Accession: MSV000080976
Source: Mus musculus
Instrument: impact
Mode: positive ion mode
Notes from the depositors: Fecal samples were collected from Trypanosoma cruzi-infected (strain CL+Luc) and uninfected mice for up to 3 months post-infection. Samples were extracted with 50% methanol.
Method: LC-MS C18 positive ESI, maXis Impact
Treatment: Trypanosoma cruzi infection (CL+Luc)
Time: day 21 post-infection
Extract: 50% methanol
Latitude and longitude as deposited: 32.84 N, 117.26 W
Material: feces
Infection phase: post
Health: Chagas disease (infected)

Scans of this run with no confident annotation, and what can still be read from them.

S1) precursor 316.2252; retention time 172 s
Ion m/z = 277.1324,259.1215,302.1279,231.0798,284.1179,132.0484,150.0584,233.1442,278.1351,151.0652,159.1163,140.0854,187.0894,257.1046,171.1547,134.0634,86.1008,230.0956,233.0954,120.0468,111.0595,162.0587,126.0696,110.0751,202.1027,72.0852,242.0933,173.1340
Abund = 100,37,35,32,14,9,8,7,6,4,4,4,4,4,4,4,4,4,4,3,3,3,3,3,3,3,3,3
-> Tentative composition C15H30N3O4+. A better scan would help confirm this. Much of the strong signal is not assigned to this ion.

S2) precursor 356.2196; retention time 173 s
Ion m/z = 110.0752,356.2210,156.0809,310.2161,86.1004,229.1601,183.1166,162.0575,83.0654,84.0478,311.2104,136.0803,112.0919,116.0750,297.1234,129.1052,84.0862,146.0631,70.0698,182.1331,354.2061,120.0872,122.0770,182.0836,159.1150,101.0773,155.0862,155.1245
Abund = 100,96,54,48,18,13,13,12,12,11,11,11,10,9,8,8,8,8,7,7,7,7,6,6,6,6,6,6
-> Ion formula C17H30N3O5+; adduct and structure open. A better scan would help confirm this.

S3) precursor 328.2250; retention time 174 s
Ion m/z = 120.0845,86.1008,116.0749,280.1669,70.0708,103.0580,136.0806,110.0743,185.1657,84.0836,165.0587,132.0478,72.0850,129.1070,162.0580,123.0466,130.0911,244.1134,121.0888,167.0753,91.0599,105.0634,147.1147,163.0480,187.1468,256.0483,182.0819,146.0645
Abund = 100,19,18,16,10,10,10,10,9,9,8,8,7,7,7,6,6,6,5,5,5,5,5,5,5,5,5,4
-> Tentative composition C16H30N3O4+. Much of the strong signal is not assigned to this ion.

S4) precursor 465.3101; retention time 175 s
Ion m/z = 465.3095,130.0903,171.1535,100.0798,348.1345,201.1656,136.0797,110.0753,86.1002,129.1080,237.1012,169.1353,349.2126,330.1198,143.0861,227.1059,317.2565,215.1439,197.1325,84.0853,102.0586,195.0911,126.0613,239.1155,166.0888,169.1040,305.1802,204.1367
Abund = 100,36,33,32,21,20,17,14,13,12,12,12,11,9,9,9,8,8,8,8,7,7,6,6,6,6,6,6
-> No annotation.

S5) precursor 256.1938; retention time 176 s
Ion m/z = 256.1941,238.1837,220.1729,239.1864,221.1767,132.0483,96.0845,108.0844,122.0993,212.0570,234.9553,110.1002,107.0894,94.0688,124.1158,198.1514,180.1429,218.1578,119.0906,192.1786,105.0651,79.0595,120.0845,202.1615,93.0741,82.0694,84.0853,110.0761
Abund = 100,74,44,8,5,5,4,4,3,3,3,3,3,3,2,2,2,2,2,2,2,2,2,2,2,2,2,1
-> Precursor loses H2O to 238.1837, 2 H2O to 220.1729.

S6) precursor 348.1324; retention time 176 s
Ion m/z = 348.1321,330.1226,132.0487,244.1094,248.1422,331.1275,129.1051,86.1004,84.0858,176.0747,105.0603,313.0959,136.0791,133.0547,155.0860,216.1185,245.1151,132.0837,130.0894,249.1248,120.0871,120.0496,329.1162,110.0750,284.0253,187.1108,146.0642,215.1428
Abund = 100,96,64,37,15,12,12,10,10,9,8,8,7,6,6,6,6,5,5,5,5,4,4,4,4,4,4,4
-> Precursor loses H2O to 330.1226.

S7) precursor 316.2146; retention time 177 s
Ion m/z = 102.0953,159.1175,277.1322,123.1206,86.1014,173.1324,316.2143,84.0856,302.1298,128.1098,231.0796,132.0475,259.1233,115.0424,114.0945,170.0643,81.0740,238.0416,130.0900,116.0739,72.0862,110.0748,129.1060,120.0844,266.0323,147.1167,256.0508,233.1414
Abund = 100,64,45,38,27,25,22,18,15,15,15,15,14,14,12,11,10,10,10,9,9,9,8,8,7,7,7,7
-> Tentative composition C16H30NO5+. A better scan would help confirm this. Much of the strong signal is not assigned to this ion.

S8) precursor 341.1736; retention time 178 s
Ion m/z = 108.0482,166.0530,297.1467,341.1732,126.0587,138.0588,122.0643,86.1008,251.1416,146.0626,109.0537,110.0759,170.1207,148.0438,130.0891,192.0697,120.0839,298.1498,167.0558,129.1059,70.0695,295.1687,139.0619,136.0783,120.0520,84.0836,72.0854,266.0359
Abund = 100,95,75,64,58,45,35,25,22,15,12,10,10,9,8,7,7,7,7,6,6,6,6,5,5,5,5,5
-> Likely metal adduct ion.

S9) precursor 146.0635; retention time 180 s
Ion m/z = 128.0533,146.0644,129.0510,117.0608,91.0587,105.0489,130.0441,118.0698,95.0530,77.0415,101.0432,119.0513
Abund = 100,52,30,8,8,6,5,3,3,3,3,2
ann = C6H10NS+ loss of H2O,C6H12NOS+ precursor,-,-,C4H11S+ loss of C2HNO,-,-,-,-,-,-,-
-> Likely formula C6H11NOS ([M+H]+, ion C6H12NOS+). A better scan would help confirm this.

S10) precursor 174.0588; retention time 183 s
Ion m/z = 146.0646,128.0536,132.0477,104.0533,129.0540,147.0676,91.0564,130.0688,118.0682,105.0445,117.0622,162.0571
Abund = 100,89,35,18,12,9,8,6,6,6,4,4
ann = C6H12NOS+ loss of CO,C6H10NS+ loss of CH2O2,C5H10NOS+ loss of C2H2O,C4H10NS+ loss of C3H2O2,-,-,-,C6H12NS+ loss of CO2,C5H12NS+ loss of C2O2,-,-,-
-> Tentative composition C7H12NO2S+.
Structure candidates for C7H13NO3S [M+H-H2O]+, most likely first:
- 0.21 N-acetyl-dl-methionine, CSCCC(NC(C)=O)C(=O)O
- 0.79 other

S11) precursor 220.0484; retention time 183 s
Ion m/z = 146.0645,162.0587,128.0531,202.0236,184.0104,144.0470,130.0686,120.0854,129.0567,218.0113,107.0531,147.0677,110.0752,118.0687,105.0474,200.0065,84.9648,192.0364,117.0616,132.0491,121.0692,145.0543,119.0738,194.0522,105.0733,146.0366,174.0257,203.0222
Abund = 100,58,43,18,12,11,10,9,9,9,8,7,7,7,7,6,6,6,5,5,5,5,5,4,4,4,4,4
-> Ranked ion formulas (unconfirmed): C8H14NO2S2+ 0.29.

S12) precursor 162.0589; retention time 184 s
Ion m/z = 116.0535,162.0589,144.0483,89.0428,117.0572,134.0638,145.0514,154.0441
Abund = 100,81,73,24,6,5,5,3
ann = C5H10NS+ loss of CH2O2,C6H12NO2S+ precursor,C6H10NOS+ loss of H2O,C4H9S+ loss of C2H3NO2,-,C5H12NOS+ loss of CO,-,-
-> Ion formula C6H12NO2S+; adduct and structure open. A better scan would help confirm this.

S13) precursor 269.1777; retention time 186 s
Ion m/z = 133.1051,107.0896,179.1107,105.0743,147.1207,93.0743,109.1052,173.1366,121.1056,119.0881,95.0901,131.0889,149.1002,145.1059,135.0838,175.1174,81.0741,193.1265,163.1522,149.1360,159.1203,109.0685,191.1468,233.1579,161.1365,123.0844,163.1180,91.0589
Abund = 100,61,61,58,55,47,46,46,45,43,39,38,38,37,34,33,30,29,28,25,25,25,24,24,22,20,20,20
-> Tentative composition C15H25O4+. A better scan would help confirm this. Much of the strong signal is not assigned to this ion.

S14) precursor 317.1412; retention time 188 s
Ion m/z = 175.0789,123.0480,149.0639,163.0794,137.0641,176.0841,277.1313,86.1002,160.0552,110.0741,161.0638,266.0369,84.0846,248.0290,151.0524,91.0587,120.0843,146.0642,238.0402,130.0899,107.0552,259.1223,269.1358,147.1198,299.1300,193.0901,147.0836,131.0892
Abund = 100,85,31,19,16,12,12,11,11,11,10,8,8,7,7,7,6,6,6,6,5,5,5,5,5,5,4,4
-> Tentative composition C18H21O5+. A better scan would help confirm this. Much of the strong signal is not assigned to this ion.

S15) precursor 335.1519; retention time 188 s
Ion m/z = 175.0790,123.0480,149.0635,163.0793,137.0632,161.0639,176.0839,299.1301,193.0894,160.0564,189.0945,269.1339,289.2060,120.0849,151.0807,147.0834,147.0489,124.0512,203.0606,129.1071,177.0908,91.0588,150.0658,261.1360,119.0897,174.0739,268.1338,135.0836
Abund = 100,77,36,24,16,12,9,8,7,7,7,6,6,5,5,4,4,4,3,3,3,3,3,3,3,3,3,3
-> Tentative composition C18H23O6+. A better scan would help confirm this. Much of the strong signal is not assigned to this ion.

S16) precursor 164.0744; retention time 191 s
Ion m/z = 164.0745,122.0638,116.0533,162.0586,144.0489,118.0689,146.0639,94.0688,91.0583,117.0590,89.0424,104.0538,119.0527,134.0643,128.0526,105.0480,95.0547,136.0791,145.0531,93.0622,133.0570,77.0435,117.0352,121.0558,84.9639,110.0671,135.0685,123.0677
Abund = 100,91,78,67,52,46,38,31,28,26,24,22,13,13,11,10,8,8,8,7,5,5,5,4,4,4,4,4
ann = C6H14NO2S+ precursor,C4H12NOS+ loss of C2H2O,C5H10NS+ loss of CH4O2,-,-,C5H12NS+ loss of CH2O2,C6H12NOS+ loss of H2O,-,C4H11S+ loss of C2H3NO2,-,C4H9S+ loss of C2H5NO2,C4H10NS+ loss of C2H4O2,C5H11OS+ loss of CH3NO,C5H12NOS+ loss of CH2O,-,-,-,C5H14NOS+ loss of CO,-,-,-,-,-,-,-,-,-,-
-> Tentative composition C6H14NO2S+. A better scan would help confirm this.

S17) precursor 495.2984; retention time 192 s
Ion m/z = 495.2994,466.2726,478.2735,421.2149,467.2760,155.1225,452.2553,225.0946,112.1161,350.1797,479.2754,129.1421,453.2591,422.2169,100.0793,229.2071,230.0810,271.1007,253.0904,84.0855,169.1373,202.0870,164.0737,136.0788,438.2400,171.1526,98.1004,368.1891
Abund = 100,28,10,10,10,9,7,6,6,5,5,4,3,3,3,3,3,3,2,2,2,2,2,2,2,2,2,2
ann = C28H39N4O4+ precursor,C27H36N3O4+ loss of CH3N,C28H36N3O4+ loss of NH3,C25H29N2O4+ loss of C3H10N2,-,-,C26H34N3O4+ loss of C2H5N,-,-,C25H22N2+•,-,-,-,-,-,-,-,-,-,-,-,C12H12NO2+,-,-,C25H32N3O4+ loss of C3H7N,-,-,C22H26NO4+
-> Likely formula C28H38N4O4 ([M+H]+, ion C28H39N4O4+). Likely class: Macrolactams.
Structure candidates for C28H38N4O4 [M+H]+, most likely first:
- 0.17 O=C1CC2NCCCNCCCCN(CCCN1)C(=O)CCc1ccc(O)c(c1)Oc1ccc2cc1 (in silico)
- 0.83 other

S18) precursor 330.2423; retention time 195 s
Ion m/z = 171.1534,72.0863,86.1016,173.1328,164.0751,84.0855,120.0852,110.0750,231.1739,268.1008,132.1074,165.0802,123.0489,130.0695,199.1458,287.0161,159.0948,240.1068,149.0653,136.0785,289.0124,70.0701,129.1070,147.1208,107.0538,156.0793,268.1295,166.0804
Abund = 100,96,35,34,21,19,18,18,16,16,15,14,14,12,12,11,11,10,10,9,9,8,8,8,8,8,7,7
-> Tentative composition C16H32N3O4+. Much of the strong signal is not assigned to this ion.

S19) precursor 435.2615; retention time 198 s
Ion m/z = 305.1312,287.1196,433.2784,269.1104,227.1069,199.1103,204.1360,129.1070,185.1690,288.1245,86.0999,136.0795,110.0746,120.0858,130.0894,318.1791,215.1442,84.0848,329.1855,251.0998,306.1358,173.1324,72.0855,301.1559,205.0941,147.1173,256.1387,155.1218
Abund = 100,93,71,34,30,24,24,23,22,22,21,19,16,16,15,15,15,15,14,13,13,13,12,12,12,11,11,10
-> Unassigned.
